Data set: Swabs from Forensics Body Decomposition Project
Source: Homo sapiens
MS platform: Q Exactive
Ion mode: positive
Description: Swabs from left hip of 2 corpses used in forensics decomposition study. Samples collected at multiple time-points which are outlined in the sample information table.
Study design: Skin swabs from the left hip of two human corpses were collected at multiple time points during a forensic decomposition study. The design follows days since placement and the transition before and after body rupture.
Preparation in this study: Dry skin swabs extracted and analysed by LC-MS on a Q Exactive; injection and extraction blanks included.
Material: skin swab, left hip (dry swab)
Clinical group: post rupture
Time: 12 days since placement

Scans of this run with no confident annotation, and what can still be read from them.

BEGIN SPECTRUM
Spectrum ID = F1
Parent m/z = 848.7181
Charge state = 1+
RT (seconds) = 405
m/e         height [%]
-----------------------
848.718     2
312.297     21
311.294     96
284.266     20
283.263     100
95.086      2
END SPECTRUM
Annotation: [M+NH4]+ of C48H94O10; probably CCCCCCCCCCCCCCCCCC(=O)OCCOCCOCCOCCOCCOCCOCCOC(=O)CCCCCCCCCCCCCCC or a near isomer. Class: Glycerolipids.
Possible structures for C48H94O10 [M+NH4]+ (probability): CCCCCCCCCCCCCCCCCC(=O)OCCOCCOCCOCCOCCOCCOCCOC(=O)CCCCCCCCCCCCCCC (0.75) | not listed (0.25)
Annotated peaks: m/z 283.263 C18H35O2+ | m/z 311.294 C20H39O2+ | m/z 848.718 C48H98NO10+ precursor

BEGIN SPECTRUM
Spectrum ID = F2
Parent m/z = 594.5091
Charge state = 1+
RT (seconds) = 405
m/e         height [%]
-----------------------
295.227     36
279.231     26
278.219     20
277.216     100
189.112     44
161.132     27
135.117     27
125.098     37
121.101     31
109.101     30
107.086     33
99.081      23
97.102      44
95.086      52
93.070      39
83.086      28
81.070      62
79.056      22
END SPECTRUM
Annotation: Likely formula C36H64O5 ([M+NH4]+, ion C36H68NO5+).
Annotated peaks: m/z 81.070 C6H9+ | m/z 83.086 C6H11+ | m/z 93.070 C7H9+ | m/z 95.086 C7H11+ | m/z 97.102 C7H13+ | m/z 99.081 C6H11O+ | m/z 107.086 C8H11+ | m/z 109.101 C8H13+ | m/z 121.101 C9H13+ | m/z 135.117 C10H15+ | m/z 161.132 C12H17+ | m/z 189.112 C9H17O4+ | m/z 277.216 C18H29O2+ | m/z 279.231 C18H31O2+ | m/z 295.227 C18H31O3+

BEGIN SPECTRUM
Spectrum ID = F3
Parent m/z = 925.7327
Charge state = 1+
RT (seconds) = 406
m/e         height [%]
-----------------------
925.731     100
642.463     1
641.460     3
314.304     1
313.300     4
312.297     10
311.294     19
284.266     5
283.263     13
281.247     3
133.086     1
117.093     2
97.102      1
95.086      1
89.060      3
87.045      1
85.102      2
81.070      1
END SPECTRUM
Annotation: Small ions: 97.102 C7H13+, 95.086 C7H11+, 89.060 C4H9O2+, 87.045 C4H7O2+, 85.102 C6H13+, 81.070 C6H9+. Possible markers: 89.060 (polyethylene glycol unit).

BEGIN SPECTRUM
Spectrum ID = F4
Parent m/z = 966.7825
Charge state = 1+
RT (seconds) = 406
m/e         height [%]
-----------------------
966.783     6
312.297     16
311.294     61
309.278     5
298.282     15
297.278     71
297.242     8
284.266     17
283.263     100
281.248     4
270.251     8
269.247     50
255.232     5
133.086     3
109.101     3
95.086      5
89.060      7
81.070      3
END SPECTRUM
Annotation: Small ions: 95.086 C7H11+, 89.060 C4H9O2+.

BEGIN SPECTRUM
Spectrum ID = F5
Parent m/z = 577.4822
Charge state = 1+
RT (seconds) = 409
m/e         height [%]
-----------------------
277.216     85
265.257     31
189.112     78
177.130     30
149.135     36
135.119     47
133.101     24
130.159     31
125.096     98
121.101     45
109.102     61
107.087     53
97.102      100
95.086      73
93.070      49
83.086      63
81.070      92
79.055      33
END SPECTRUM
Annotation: Best ion formula, uncertain: C36H65O5+.
Annotated peaks: m/z 79.055 C6H7+ | m/z 81.070 C6H9+ | m/z 83.086 C6H11+ | m/z 93.070 C7H9+ | m/z 95.086 C7H11+ | m/z 97.102 C7H13+ | m/z 109.102 C8H13+ | m/z 121.101 C9H13+ | m/z 125.096 C8H13O+ | m/z 189.112 C9H17O4+ | m/z 277.216 C18H29O2+

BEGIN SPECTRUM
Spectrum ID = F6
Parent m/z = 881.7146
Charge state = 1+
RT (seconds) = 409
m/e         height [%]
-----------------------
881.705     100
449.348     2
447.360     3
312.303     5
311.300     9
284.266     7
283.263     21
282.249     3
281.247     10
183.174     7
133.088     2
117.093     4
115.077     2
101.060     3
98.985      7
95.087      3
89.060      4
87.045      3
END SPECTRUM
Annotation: Small ions: 101.060 C5H9O2+, 89.060 C4H9O2+, 87.045 C4H7O2+. Possible markers: 89.060 (polyethylene glycol unit).

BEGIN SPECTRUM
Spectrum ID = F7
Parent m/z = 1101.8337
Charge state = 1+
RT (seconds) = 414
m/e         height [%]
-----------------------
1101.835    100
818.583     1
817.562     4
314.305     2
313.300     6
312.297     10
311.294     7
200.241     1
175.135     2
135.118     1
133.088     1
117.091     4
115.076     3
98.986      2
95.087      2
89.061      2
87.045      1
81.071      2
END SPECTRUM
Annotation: Small ions: 135.118 C10H15+.

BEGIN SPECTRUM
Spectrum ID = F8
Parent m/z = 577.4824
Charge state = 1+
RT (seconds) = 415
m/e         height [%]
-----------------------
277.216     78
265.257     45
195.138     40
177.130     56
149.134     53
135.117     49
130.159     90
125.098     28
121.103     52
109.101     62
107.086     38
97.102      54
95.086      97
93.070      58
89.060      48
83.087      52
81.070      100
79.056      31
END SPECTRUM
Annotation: Best ion formula, uncertain: C36H65O5+. This ion alone may not settle the call.
Annotated peaks: m/z 81.070 C6H9+ | m/z 93.070 C7H9+ | m/z 95.086 C7H11+ | m/z 97.102 C7H13+ | m/z 107.086 C8H11+ | m/z 109.101 C8H13+ | m/z 135.117 C10H15+ | m/z 195.138 C12H19O2+ | m/z 277.216 C18H29O2+

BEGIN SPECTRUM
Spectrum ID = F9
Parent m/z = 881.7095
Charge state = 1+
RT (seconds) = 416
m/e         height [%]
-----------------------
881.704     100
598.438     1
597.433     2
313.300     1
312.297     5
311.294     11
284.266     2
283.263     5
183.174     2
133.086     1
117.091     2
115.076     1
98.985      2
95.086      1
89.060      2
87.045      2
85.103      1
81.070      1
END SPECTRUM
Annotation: Best ion formula, uncertain: C50H98NaO10+. A better scan would help confirm this.
Possible structures for C50H98O10 [M+Na]+ (probability): CCCCCCCCCCCCCCCCCC(=O)OCCOCCOCCOCCOCCOCCOCCOC(=O)CCCCCCCCCCCCCCCCC (0.24) | not listed (0.76)
Annotated peaks: m/z 81.070 C6H9+ | m/z 87.045 C4H7O2+ | m/z 95.086 C7H11+ | m/z 115.076 C6H11O2+ | m/z 117.091 C6H13O2+ | m/z 183.174 C12H23O+ | m/z 283.263 C18H35O2+ | m/z 311.294 C20H39O2+ | m/z 597.433 C32H62NaO8+ | m/z 881.704 C50H98NaO10+ precursor

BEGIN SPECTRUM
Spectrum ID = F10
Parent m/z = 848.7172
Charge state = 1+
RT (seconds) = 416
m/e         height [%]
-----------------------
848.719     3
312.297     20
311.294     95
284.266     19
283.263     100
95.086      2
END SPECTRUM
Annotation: [M+NH4]+ of C48H94O10; probably CCCCCCCCCCCCCCCCCC(=O)OCCOCCOCCOCCOCCOCCOCCOC(=O)CCCCCCCCCCCCCCC or a near isomer. Class: Glycerolipids.
Possible structures for C48H94O10 [M+NH4]+ (probability): CCCCCCCCCCCCCCCCCC(=O)OCCOCCOCCOCCOCCOCCOCCOC(=O)CCCCCCCCCCCCCCC (0.75) | not listed (0.25)
Annotated peaks: m/z 283.263 C18H35O2+ | m/z 311.294 C20H39O2+ | m/z 848.719 C48H98NO10+ precursor

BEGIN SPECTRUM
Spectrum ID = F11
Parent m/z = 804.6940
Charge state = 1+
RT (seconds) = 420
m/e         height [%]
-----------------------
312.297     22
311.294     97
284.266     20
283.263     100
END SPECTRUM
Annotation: [M+NH4]+ of C46H90O9; probably CCCCCCCCCCCCCCCCCC(=O)OCCOCCOCCOCCOCCOCCOC(=O)CCCCCCCCCCCCCCC or a near isomer.
Possible structures for C46H90O9 [M+NH4]+ (probability): CCCCCCCCCCCCCCCCCC(=O)OCCOCCOCCOCCOCCOCCOC(=O)CCCCCCCCCCCCCCC (0.73) | not listed (0.27)
Annotated peaks: m/z 283.263 C18H35O2+ | m/z 311.294 C20H39O2+

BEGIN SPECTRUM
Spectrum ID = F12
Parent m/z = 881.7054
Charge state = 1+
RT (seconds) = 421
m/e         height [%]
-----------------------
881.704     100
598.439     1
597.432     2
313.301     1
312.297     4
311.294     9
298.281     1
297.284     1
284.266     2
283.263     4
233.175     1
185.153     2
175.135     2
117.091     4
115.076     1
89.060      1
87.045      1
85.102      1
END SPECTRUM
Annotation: Likely formula C50H98O10 ([M+Na]+, ion C50H98NaO10+).
Possible structures for C50H98O10 [M+Na]+ (probability): CCCCCCCCCCCCCCCCCC(=O)OCCOCCOCCOCCOCCOCCOCCOC(=O)CCCCCCCCCCCCCCCCC (0.45) | CCCCCCCCCCCCCCCCCC(=O)OCC(COCCOCCOCCOCCOCCOC)OC(=O)CCCCCCCCCCCCCCCCC (0.04) | not listed (0.51)
Annotated peaks: m/z 85.102 C6H13+ | m/z 87.045 C4H7O2+ | m/z 115.076 C6H11O2+ | m/z 117.091 C6H13O2+ | m/z 185.153 C11H21O2+ | m/z 233.175 C12H25O4+ | m/z 283.263 C18H35O2+ | m/z 311.294 C20H39O2+ | m/z 597.432 C32H62NaO8+ | m/z 881.704 C50H98NaO10+ precursor

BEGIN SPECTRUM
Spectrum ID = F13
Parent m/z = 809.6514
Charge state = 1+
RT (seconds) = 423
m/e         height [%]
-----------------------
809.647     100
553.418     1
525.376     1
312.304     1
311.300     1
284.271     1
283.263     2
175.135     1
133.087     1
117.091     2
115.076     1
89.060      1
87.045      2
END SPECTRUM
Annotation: Tentatively CCCCCCCCCCCCCCCCCC(=O)OCCOCCOCCOCCOCCOCCOC(=O)CCCCCCCCCCCCCCC or a related isomer (C46H90O9, [M+Na]+). This ion alone may not settle the call.
Annotated peaks: m/z 87.045 C4H7O2+ | m/z 115.076 C6H11O2+ | m/z 117.091 C6H13O2+ | m/z 283.263 C18H35O2+ | m/z 525.376 C28H54NaO7+ | m/z 809.647 C46H90NaO9+ precursor

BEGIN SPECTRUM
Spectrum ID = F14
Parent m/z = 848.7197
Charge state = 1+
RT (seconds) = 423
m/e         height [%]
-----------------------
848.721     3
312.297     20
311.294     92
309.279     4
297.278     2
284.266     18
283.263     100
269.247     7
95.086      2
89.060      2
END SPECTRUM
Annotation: [M+NH4]+ of C48H94O10; probably CCCCCCCCCCCCCCCCCC(=O)OCCOCCOCCOCCOCCOCCOCCOC(=O)CCCCCCCCCCCCCCC or a near isomer. Class: Glycerolipids.
Possible structures for C48H94O10 [M+NH4]+ (probability): CCCCCCCCCCCCCCCCCC(=O)OCCOCCOCCOCCOCCOCCOCCOC(=O)CCCCCCCCCCCCCCC (0.75) | not listed (0.25)
Annotated peaks: m/z 269.247 C17H33O2+ | m/z 283.263 C18H35O2+ | m/z 309.279 C20H37O2+ | m/z 311.294 C20H39O2+ | m/z 848.721 C48H98NO10+ precursor

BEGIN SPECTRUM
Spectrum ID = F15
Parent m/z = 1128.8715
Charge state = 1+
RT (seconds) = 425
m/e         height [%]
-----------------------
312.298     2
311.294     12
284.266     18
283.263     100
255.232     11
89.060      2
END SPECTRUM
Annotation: Best ion formula, uncertain: C60H122NO17+.
Possible structures for C60H118O17 [M+NH4]+ (probability): CCCCCCCCCCCCCCCC(=O)OCCOCCOCCOCCOCCOCCOCCOCCOCCOCCOCCOCCOCCOCCOC(=O)CCCCCCCCCCCCCCC (in silico) (0.14) | not listed (0.86)
Annotated peaks: m/z 255.232 C16H31O2+ | m/z 283.263 C18H35O2+ | m/z 311.294 C20H39O2+

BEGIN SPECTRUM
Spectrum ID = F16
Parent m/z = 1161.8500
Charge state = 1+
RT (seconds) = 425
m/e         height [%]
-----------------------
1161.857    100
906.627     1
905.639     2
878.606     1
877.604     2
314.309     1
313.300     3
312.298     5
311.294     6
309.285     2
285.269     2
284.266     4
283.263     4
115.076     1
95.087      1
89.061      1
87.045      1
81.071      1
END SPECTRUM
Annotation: Small ions: 115.076 C6H11O2+, 95.087 C7H11+, 87.045 C4H7O2+.

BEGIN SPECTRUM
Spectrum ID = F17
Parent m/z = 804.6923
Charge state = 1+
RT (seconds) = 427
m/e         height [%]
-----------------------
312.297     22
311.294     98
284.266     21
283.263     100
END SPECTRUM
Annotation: [M+NH4]+ of C46H90O9; probably CCCCCCCCCCCCCCCCCC(=O)OCCOCCOCCOCCOCCOCCOC(=O)CCCCCCCCCCCCCCC or a near isomer.
Possible structures for C46H90O9 [M+NH4]+ (probability): CCCCCCCCCCCCCCCCCC(=O)OCCOCCOCCOCCOCCOCCOC(=O)CCCCCCCCCCCCCCC (0.73) | not listed (0.27)
Annotated peaks: m/z 283.263 C18H35O2+ | m/z 311.294 C20H39O2+

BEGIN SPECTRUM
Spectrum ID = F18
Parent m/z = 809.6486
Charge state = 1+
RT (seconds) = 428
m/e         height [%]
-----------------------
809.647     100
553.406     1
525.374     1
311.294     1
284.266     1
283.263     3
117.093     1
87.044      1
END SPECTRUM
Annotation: Tentatively CCCCCCCCCCCCCCCCCC(=O)OCCOCCOCCOCCOCCOCCOC(=O)CCCCCCCCCCCCCCC or a related isomer (C46H90O9, [M+Na]+). This ion alone may not settle the call.
Annotated peaks: m/z 87.044 C4H7O2+ | m/z 283.263 C18H35O2+ | m/z 311.294 C20H39O2+ | m/z 525.374 C28H54NaO7+ | m/z 553.406 C30H58NaO7+ | m/z 809.647 C46H90NaO9+ precursor

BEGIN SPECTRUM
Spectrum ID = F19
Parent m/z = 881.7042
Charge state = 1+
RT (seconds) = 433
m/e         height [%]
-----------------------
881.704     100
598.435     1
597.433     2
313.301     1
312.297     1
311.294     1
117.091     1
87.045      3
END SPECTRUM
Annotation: Likely formula C50H98O10 ([M+Na]+, ion C50H98NaO10+).
Possible structures for C50H98O10 [M+Na]+ (probability): CCCCCCCCCCCCCCCCCC(=O)OCCOCCOCCOCCOCCOCCOCCOC(=O)CCCCCCCCCCCCCCCCC (0.45) | CCCCCCCCCCCCCCCCCC(=O)OCC(COCCOCCOCCOCCOCCOC)OC(=O)CCCCCCCCCCCCCCCCC (0.04) | not listed (0.51)
Annotated peaks: m/z 87.045 C4H7O2+ | m/z 117.091 C6H13O2+ | m/z 311.294 C20H39O2+ | m/z 597.433 C32H62NaO8+ | m/z 881.704 C50H98NaO10+ precursor

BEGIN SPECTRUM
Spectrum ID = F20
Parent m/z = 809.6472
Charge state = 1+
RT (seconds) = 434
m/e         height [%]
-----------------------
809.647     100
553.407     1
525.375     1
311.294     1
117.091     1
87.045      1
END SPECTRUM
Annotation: Tentatively CCCCCCCCCCCCCCCCCC(=O)OCCOCCOCCOCCOCCOCCOC(=O)CCCCCCCCCCCCCCC or a related isomer (C46H90O9, [M+Na]+). This ion alone may not settle the call.
Annotated peaks: m/z 87.045 C4H7O2+ | m/z 117.091 C6H13O2+ | m/z 311.294 C20H39O2+ | m/z 525.375 C28H54NaO7+ | m/z 553.407 C30H58NaO7+ | m/z 809.647 C46H90NaO9+ precursor

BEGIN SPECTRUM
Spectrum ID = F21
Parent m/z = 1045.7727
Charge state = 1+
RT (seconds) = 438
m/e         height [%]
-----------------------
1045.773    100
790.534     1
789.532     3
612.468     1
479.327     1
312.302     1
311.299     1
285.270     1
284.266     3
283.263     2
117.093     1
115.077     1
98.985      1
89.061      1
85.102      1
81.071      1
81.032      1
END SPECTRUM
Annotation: Small ions: 115.077 C6H11O2+, 89.061 C4H9O2+, 81.071 C6H9+. Possible markers: 89.061 (polyethylene glycol unit).

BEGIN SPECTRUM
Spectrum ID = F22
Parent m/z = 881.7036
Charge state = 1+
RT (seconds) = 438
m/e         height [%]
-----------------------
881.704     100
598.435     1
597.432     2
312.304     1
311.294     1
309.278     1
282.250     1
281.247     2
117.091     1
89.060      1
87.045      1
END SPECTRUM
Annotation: Likely formula C50H98O10 ([M+Na]+, ion C50H98NaO10+).
Possible structures for C50H98O10 [M+Na]+ (probability): CCCCCCCCCCCCCCCCCC(=O)OCCOCCOCCOCCOCCOCCOCCOC(=O)CCCCCCCCCCCCCCCCC (0.41) | CCCCCCCCCCCCCCCCCC(=O)OCC(COCCOCCOCCOCCOCCOC)OC(=O)CCCCCCCCCCCCCCCCC (0.11) | not listed (0.48)
Annotated peaks: m/z 87.045 C4H7O2+ | m/z 117.091 C6H13O2+ | m/z 311.294 C20H39O2+ | m/z 597.432 C32H62NaO8+ | m/z 881.704 C50H98NaO10+ precursor

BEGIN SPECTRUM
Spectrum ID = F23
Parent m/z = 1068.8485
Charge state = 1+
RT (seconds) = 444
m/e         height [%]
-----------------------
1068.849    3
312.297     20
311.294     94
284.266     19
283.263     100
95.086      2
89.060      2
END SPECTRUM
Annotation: [M+NH4]+ of C58H114O15; probably CCCCCCCCCCCCCCCCCC(=O)OCCOCCOCCOCCOCCOCCOCCOCCOCCOCCOCCOCCOC(=O)CCCCCCCCCCCCCCC or a near isomer.
Possible structures for C58H114O15 [M+NH4]+ (probability): CCCCCCCCCCCCCCCCCC(=O)OCCOCCOCCOCCOCCOCCOCCOCCOCCOCCOCCOCCOC(=O)CCCCCCCCCCCCCCC (0.74) | not listed (0.26)
Annotated peaks: m/z 283.263 C18H35O2+ | m/z 311.294 C20H39O2+ | m/z 1068.849 C58H118NO15+ precursor

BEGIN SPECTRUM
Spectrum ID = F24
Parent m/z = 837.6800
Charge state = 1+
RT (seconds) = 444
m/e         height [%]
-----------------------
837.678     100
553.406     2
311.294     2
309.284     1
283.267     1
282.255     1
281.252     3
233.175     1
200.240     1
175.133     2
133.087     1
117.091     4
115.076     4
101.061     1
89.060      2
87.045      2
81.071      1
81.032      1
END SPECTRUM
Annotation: Small ions: 89.060 C4H9O2+, 87.045 C4H7O2+. Possible markers: 89.060 (polyethylene glycol unit).

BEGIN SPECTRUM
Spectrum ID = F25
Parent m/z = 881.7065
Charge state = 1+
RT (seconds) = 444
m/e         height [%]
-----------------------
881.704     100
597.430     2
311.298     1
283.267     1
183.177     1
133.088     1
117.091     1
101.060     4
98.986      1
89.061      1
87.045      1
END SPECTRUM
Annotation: Best ion formula, uncertain: C50H98NaO10+. A better scan would help confirm this.
